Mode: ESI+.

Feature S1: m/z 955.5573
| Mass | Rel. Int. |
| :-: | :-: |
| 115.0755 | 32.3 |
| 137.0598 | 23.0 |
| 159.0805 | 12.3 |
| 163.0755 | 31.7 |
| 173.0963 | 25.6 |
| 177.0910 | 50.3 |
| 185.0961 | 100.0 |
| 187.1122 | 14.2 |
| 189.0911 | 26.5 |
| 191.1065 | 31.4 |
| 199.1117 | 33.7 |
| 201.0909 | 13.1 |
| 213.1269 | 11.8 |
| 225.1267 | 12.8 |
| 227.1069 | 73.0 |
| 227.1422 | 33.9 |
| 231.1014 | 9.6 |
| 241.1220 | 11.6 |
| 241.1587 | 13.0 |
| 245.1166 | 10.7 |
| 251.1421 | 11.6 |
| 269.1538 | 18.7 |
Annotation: By mass alone: 115.0755 C6H11O2+. tR 5.7 min.

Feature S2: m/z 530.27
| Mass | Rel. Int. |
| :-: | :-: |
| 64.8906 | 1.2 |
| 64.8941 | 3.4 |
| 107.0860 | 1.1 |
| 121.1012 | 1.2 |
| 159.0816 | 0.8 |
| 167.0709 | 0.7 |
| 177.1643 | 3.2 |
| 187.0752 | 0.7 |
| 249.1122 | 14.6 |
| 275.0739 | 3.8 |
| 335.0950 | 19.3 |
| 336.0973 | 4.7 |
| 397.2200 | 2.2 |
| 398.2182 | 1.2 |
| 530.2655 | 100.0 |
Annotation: By mass alone: 107.0860 C8H11+. tR 2.1 min.

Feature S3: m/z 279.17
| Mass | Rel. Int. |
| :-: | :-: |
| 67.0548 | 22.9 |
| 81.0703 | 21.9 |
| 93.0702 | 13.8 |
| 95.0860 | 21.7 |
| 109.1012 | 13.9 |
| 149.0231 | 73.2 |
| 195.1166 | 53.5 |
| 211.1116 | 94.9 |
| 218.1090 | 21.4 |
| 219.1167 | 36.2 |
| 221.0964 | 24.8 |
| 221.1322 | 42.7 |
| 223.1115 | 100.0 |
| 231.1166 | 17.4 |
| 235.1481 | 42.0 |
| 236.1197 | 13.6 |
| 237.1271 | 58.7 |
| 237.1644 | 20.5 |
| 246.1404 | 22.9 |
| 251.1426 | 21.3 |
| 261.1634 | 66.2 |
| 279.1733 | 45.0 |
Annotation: By mass alone: 149.0231 C8H5O3+, 109.1012 C8H13+, 95.0860 C7H11+, 93.0702 C7H9+, 81.0703 C6H9+, 67.0548 C5H7+. Often a marker: 149.0231 (phthalate); isomers are possible. tR 4.2 min.

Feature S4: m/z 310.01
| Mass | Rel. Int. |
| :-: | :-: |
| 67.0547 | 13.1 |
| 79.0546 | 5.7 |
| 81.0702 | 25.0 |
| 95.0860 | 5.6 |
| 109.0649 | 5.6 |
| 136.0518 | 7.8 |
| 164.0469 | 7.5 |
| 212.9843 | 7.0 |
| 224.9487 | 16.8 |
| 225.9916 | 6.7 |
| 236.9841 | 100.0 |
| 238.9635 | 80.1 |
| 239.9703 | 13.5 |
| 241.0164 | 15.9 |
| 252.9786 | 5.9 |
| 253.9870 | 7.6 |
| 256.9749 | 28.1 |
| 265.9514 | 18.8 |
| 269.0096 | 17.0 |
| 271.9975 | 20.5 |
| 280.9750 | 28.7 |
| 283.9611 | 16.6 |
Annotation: Reads as iron adduct ion (FeC8H13N3O5Na+). Confidence 0.65. tR 3.0 min.

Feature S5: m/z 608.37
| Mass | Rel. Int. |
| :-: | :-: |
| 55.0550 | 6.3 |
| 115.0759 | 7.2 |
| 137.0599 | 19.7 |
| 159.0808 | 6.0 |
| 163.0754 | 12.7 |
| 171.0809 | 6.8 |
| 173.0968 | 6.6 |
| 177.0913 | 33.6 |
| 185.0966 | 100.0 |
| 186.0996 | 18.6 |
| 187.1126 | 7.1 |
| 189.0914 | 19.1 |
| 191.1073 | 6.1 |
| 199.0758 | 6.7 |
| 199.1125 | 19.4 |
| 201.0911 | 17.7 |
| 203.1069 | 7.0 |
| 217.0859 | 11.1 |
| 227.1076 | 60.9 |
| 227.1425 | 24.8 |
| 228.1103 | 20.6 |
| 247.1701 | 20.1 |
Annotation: By mass alone: 137.0599 C8H9O2+, 115.0759 C6H11O2+. tR 4.9 min.

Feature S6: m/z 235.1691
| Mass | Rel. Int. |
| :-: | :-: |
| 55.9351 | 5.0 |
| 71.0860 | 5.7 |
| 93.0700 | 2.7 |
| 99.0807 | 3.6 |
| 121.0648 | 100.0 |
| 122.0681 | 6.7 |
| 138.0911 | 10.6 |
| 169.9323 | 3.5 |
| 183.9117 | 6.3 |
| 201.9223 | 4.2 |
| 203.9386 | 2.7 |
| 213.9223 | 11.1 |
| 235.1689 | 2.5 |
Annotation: By mass alone: 121.0648 C8H9O+, 71.0860 C5H11+. tR 3.2 min.

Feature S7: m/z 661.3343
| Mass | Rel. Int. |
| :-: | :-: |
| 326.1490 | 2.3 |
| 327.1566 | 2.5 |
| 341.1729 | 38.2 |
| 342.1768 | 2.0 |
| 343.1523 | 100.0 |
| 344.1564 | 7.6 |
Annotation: Unassigned. tR 4.9 min.

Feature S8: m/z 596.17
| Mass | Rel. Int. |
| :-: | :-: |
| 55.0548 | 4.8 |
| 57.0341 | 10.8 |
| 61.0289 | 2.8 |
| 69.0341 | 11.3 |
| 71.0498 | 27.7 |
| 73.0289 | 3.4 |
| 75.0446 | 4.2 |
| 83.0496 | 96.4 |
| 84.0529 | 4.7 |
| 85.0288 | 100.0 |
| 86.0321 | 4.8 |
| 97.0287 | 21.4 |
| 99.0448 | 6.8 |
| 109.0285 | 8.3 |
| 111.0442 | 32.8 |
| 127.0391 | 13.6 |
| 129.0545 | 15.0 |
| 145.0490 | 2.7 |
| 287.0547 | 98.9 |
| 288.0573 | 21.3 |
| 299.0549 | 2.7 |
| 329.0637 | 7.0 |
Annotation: Best ion formula, uncertain: C27H31O15+. The selected precursor is its M+1 isotope peak. Confidence 0.77. tR 2.3 min.

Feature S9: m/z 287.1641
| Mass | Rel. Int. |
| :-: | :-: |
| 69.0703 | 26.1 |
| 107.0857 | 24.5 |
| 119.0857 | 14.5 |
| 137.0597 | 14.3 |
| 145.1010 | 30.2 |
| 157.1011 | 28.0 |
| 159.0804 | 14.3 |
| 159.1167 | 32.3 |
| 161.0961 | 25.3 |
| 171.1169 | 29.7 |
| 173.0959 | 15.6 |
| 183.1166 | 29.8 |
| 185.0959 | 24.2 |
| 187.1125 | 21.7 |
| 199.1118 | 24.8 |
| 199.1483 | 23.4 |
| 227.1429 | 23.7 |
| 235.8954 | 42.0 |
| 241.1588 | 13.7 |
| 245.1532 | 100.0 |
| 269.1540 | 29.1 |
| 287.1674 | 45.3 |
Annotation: By mass alone: 173.0959 C12H13O+, 171.1169 C13H15+, 159.1167 C12H15+, 157.1011 C12H13+, 145.1010 C11H13+, 119.0857 C9H11+, 107.0857 C8H11+, 69.0703 C5H9+. tR 4.8 min.

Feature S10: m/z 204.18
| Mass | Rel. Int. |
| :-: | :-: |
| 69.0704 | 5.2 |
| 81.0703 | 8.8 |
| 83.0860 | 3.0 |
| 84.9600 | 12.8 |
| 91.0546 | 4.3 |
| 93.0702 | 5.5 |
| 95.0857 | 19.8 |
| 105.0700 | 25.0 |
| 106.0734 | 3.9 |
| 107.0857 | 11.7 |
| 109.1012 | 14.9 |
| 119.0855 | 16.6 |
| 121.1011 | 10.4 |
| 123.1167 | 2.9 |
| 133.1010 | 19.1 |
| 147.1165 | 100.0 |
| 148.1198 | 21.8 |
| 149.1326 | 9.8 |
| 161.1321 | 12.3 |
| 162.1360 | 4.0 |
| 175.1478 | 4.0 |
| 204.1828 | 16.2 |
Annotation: Unassigned. tR 2.9 min.

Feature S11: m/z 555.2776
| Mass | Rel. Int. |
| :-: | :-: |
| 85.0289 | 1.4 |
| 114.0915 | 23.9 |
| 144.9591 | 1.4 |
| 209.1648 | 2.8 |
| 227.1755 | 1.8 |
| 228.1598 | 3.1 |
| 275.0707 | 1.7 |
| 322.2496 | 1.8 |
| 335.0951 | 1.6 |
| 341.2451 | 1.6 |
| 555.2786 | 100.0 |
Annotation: By mass alone: 114.0915 C6H12NO+, 85.0289 C4H5O2+. tR 2.6 min.

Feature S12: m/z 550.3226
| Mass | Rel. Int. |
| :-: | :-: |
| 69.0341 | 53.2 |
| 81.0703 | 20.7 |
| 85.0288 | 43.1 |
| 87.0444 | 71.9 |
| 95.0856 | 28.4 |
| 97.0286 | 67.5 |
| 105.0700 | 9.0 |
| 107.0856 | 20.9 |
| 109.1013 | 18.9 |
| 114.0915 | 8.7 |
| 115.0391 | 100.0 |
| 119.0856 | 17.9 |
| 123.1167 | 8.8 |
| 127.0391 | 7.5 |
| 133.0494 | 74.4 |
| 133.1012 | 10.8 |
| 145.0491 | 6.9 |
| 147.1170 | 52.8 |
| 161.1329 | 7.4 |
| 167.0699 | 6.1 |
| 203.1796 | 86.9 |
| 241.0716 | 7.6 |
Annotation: By mass alone: 161.1329 C12H17+, 147.1170 C11H15+, 133.0494 C5H9O4+, 127.0391 C6H7O3+, 123.1167 C9H15+, 119.0856 C9H11+, 115.0391 C5H7O3+, 114.0915 C6H12NO+, 109.1013 C8H13+, 107.0856 C8H11+, 105.0700 C8H9+, 97.0286 C5H5O2+, 95.0856 C7H11+, 87.0444 C4H7O2+, 85.0288 C4H5O2+, 81.0703 C6H9+. tR 2.5 min.

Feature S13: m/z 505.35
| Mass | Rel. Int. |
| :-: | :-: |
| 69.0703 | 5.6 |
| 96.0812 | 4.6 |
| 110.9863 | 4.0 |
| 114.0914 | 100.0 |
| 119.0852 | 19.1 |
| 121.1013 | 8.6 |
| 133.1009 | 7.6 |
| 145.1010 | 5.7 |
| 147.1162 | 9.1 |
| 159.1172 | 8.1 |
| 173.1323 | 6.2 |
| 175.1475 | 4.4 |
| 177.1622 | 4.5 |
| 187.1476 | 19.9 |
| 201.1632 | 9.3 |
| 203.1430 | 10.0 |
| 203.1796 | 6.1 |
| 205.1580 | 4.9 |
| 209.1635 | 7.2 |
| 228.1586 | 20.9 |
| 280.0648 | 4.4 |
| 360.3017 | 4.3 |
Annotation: By mass alone: 173.1323 C13H17+, 159.1172 C12H15+, 145.1010 C11H13+, 119.0852 C9H11+, 114.0914 C6H12NO+, 69.0703 C5H9+. tR 2.8 min.

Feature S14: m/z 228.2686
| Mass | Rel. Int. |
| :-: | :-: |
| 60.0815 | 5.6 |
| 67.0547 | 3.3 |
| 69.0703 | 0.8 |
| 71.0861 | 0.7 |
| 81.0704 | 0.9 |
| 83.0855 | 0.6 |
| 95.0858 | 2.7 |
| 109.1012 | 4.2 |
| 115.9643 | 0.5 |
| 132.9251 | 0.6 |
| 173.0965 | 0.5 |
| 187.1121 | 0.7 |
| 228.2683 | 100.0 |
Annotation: By mass alone: 71.0861 C5H11+. tR 4.6 min.

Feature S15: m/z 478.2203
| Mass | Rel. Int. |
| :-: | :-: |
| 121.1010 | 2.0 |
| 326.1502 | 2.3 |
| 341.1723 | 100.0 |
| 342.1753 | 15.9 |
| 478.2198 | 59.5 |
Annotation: No confident match or formula. tR 5.2 min.

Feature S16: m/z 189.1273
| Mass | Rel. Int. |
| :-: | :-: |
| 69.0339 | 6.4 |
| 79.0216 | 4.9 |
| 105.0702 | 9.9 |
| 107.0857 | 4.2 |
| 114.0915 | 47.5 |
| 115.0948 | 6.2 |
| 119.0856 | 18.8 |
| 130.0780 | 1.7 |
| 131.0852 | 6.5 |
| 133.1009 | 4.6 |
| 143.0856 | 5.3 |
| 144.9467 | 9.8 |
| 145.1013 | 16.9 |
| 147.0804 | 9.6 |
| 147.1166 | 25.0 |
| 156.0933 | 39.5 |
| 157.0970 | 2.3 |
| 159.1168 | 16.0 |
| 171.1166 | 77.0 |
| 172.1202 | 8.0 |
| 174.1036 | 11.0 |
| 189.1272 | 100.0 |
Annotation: By mass alone: 171.1166 C13H15+, 159.1168 C12H15+, 147.1166 C11H15+, 145.1013 C11H13+, 143.0856 C11H11+, 131.0852 C10H11+, 119.0856 C9H11+, 107.0857 C8H11+, 105.0702 C8H9+, 69.0339 C4H5O+. tR 1.5 min.

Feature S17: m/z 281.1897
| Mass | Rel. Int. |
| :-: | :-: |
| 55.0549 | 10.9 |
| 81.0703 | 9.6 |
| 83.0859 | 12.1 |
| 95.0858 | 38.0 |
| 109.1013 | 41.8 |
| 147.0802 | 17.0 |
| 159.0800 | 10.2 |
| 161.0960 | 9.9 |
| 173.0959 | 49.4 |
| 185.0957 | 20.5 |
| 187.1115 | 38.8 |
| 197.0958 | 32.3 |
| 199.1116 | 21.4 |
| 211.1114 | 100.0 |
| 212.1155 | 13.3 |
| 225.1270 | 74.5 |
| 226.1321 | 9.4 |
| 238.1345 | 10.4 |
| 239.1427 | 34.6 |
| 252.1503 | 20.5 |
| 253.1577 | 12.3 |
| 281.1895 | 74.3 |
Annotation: By mass alone: 173.0959 C12H13O+, 147.0802 C10H11O+, 109.1013 C8H13+, 95.0858 C7H11+, 83.0859 C6H11+, 81.0703 C6H9+. tR 5.5 min.

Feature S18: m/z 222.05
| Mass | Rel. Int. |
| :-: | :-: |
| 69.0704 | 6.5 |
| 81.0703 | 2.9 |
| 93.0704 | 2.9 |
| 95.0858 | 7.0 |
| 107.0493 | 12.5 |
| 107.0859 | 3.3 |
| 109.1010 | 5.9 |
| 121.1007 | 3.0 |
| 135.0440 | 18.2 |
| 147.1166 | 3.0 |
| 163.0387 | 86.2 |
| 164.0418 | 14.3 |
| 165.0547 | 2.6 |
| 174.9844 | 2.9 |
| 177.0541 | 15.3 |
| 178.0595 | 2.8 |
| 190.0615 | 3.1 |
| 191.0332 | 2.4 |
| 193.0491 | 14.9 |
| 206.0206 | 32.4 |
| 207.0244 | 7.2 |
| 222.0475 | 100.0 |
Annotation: Unassigned. tR 3.1 min.

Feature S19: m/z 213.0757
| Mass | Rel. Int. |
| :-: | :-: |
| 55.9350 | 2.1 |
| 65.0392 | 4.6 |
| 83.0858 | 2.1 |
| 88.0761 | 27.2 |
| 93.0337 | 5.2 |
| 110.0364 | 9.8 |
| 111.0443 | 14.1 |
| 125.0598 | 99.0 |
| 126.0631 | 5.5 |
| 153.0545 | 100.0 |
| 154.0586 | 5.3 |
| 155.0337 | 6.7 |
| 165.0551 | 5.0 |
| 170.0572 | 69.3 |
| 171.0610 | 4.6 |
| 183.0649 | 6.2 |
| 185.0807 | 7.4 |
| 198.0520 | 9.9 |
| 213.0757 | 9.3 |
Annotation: By mass alone: 153.0545 C8H9O3+, 125.0598 C7H9O2+, 111.0443 C6H7O2+, 93.0337 C6H5O+. tR 3.9 min.

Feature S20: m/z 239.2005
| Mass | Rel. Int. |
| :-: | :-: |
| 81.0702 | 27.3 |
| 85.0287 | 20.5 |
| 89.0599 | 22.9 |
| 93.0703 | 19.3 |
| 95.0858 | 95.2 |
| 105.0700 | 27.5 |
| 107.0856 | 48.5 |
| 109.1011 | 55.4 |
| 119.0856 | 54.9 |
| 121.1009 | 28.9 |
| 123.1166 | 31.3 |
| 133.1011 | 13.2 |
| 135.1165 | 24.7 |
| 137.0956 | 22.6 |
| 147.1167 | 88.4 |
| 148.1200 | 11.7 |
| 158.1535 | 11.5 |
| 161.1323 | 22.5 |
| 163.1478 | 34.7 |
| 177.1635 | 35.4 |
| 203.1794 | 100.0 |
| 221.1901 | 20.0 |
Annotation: By mass alone: 123.1166 C9H15+, 109.1011 C8H13+, 107.0856 C8H11+, 95.0858 C7H11+, 93.0703 C7H9+, 89.0599 C4H9O2+, 85.0287 C4H5O2+, 81.0702 C6H9+. Often a marker: 89.0599 (polyethylene glycol unit); isomers are possible. tR 2.9 min.

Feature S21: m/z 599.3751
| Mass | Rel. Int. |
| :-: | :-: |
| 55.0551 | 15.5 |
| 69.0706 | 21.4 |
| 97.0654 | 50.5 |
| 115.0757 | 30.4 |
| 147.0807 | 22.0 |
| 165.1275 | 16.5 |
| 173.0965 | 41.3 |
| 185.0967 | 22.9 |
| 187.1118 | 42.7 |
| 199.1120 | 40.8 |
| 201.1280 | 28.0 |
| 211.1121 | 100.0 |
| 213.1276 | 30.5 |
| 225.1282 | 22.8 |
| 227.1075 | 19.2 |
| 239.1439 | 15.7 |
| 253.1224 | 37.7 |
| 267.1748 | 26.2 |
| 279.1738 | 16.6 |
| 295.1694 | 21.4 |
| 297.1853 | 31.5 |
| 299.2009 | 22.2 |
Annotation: By mass alone: 165.1275 C11H17O+, 115.0757 C6H11O2+, 97.0654 C6H9O+. tR 5.6 min.

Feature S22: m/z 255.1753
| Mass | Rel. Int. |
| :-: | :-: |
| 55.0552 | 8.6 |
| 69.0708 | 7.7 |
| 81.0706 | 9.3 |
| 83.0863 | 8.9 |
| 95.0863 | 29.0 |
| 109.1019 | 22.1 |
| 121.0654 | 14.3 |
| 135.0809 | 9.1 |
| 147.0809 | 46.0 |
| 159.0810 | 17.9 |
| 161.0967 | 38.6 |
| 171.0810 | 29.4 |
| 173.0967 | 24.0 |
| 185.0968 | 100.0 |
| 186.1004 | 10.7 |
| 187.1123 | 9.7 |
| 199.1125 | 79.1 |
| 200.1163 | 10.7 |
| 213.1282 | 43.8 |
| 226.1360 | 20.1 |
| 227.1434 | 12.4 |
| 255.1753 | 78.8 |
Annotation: By mass alone: 135.0809 C9H11O+, 121.0654 C8H9O+. tR 5.0 min.

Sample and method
Organism: Euphorbiaceae
Mass spectrometer: Q-Exactive Plus
Preparation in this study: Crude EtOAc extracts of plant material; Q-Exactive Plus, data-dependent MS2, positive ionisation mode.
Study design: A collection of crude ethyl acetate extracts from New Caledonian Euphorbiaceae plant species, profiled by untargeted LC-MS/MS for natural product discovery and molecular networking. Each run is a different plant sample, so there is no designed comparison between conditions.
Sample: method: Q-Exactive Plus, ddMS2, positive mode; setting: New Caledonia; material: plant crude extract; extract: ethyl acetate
Title: New Caledonian Euphorbiaceae part1
